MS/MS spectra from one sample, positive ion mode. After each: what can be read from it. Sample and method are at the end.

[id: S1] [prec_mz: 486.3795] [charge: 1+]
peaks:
mz 109.1012 intensity 12.3 [C8H13+] / mz 121.0648 intensity 55.1 [C8H9O+] / mz 123.0417 intensity 14.1 / mz 123.0804 intensity 15.1 [C8H11O+] / mz 123.1167 intensity 12.2 [C9H15+] /
mz 133.0859 intensity 100.0 / mz 147.0804 intensity 17.1 [C10H11O+] / mz 165.0910 intensity 66.7 [C10H13O2+] / mz 177.1120 intensity 15.8 / mz 209.0784 intensity 23.5 /
mz 209.1173 intensity 34.6 [C12H17O3+] / mz 247.2055 intensity 21.2 [C17H27O+] / mz 291.2318 intensity 35.1 / mz 292.2344 intensity 15.5 / mz 315.1802 intensity 91.9 [C16H27O6+] /
mz 316.1838 intensity 14.4 / mz 441.3214 intensity 15.8 [C25H45O6+] / mz 486.3780 intensity 16.5 [precursor]
END
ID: Best ion formula, uncertain: C27H52NO6+. tR 7.7 min.

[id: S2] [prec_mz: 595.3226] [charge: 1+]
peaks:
mz 109.0283 intensity 5.5 [C6H5O2+] / mz 109.1013 intensity 11.1 [C8H13+] / mz 111.0804 intensity 5.1 [C7H11O+] / mz 113.0596 intensity 6.5 [C6H9O2+] / mz 121.1011 intensity 6.5 [C9H13+] /
mz 123.0802 intensity 7.5 [C8H11O+] / mz 123.1166 intensity 4.9 [C9H15+] / mz 135.1167 intensity 11.4 [C10H15+] / mz 155.0103 intensity 100.0 [C3H8O5P+] / mz 261.2571 intensity 7.9 [C19H33+] /
mz 269.9822 intensity 7.9 / mz 273.9786 intensity 10.7 / mz 279.2682 intensity 15.6 [C19H35O+] / mz 317.0629 intensity 9.5 [C9H18O10P+] / mz 353.3049 intensity 94.9 [C22H41O3+] /
mz 354.3078 intensity 12.4 / mz 355.3209 intensity 10.1 [C22H43O3+] / mz 497.3399 intensity 5.3
END
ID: Tentatively the lipid LPI 19:1 (C28H53O12P, [M+H-H2O]+). tR 7.8 min.

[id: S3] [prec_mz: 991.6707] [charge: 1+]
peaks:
mz 324.3260 intensity 4.6 / mz 355.3206 intensity 100.0 [C22H43O3+] / mz 356.3239 intensity 11.1 / mz 435.2868 intensity 10.3 [C27H40NaO3+] / mz 478.3292 intensity 14.6 /
mz 496.3398 intensity 10.2
END
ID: [2M+Na]+ of C27H48O7; a weak lead is CCCCCCCCCc1ccc(OCCOCCOCCOCCOCCOCCO)cc1 or something close to it. This ion alone may not settle the call. tR 7.8 min.

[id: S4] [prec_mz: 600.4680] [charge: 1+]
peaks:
mz 131.0702 intensity 4.3 [C6H11O3+] / mz 133.0859 intensity 100.0 [C6H13O3+] / mz 134.0893 intensity 4.5 / mz 177.1121 intensity 30.0 [C8H17O4+] / mz 221.1383 intensity 4.3 [C10H21O5+] /
mz 415.2531 intensity 11.9 [C18H39O10+]
END
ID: [M+NH4]+ of C30H62O10; probably Polidocanol, CCCCCCCCCCCCOCCOCCOCCOCCOCCOCCOCCOCCOCCO or a near isomer. tR 7.8 min.
Ranked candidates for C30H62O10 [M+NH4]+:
- Polidocanol, CCCCCCCCCCCCOCCOCCOCCOCCOCCOCCOCCOCCOCCO (0.75)
- something else (0.25)

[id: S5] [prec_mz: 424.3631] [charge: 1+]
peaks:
mz 123.0416 intensity 8.0 / mz 133.0859 intensity 92.5 / mz 151.0965 intensity 9.8 [C6H15O4+] / mz 177.1121 intensity 13.8 / mz 195.1227 intensity 8.1 [C8H19O5+] /
mz 237.1094 intensity 4.2 / mz 239.1488 intensity 100.0 [C10H23O6+] / mz 240.1520 intensity 5.3
END
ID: [M+NH4]+ of C22H46O6; probably Laureth-5, CCCCCCCCCCCCOCCOCCOCCOCCOCCO or a near isomer. tR 7.8 min.
Ranked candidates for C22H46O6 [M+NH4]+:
- Laureth-5, CCCCCCCCCCCCOCCOCCOCCOCCOCCO (0.44)
- CCCCCCCCCCC(C)OCCOCCOCCOCCOCCO (0.17)
- CCCCCCCCCC(CC)OCCOCCOCCOCCOCCO (0.04)
- CCCCCCCC(CCCC)OCCOCCOCCOCCOCCO (0.03)
- something else (0.32)

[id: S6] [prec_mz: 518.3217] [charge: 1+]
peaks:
mz 355.3205 intensity 9.0 [C22H43O3+] / mz 457.2686 intensity 22.0 [C22H43NaO6P+] / mz 475.2794 intensity 100.0 [C22H45NaO7P+] / mz 476.2827 intensity 15.7 / mz 518.3213 intensity 7.1 [precursor]
END
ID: Tentatively the lipid LPE 19:0 (C24H50NO7P, [M+Na]+). tR 7.8 min.

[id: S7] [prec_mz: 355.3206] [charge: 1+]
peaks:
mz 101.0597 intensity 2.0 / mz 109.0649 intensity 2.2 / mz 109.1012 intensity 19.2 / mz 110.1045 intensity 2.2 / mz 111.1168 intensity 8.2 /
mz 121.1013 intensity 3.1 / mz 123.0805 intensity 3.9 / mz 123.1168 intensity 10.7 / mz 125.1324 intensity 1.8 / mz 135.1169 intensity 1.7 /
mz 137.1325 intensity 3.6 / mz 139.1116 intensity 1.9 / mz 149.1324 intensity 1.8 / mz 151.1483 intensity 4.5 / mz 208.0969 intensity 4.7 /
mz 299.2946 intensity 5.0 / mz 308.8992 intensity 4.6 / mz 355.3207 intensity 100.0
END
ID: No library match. Formula candidates: C22H43O3+ (82% of fragment height). Assuming C22H43O3+: assigned ions: 299.2946 C19H39O2+, 151.1483 C11H19+, 149.1324 C11H17+, 139.1116 C9H15O+, 137.1325 C10H17+, 135.1169 C10H15+, 125.1324 C9H17+, 123.1168 C9H15+, 123.0805 C8H11O+, 121.1013 C9H13+, 111.1168 C8H15+, 109.1012 C8H13+, 109.0649 C7H9O+, 101.0597 C5H9O2+. tR 7.7 min.

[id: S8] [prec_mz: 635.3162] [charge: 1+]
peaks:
mz 123.0803 intensity 7.2 [C8H11O+] / mz 133.0858 intensity 15.8 [C6H13O3+] / mz 176.9922 intensity 8.2 [C3H7NaO5P+] / mz 203.0522 intensity 10.3 [C6H12NaO6+] / mz 265.0081 intensity 31.2 [C6H11NaO8P+] /
mz 283.0187 intensity 82.9 [C6H13NaO9P+] / mz 284.0216 intensity 5.6 / mz 291.2310 intensity 5.9 / mz 353.3047 intensity 38.3 [C22H41O3+] / mz 354.3084 intensity 4.6 /
mz 357.0560 intensity 6.3 [C9H19NaO11P+] / mz 393.2976 intensity 11.3 [C22H42NaO4+] / mz 455.2529 intensity 100.0 [C22H41NaO6P+] / mz 456.2567 intensity 14.8 / mz 473.2634 intensity 15.9 [C22H43NaO7P+] /
mz 617.3069 intensity 10.7 [C28H51NaO11P+] / mz 635.3165 intensity 72.9 [precursor]
END
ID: Tentatively the lipid PI O-19:1 (C28H53O12P, [M+Na]+). tR 7.8 min.

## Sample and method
Sample origin: Streptomyces sp.
Acquired on: Q Exactive
Study design: Culture extracts of about 100 Streptomyces strains grown on ISP-2 agar medium were profiled by untargeted LC-MS/MS to expand public MS/MS data on actinomycete natural products. The design is a survey of many strains, with no treatment comparison.
Sample metadata: medium: ISP-2 agar; extract: methanol; time: 14 days; material: culture extract; method: C18 reversed phase, positive mode DDA, Q Exactive
Title: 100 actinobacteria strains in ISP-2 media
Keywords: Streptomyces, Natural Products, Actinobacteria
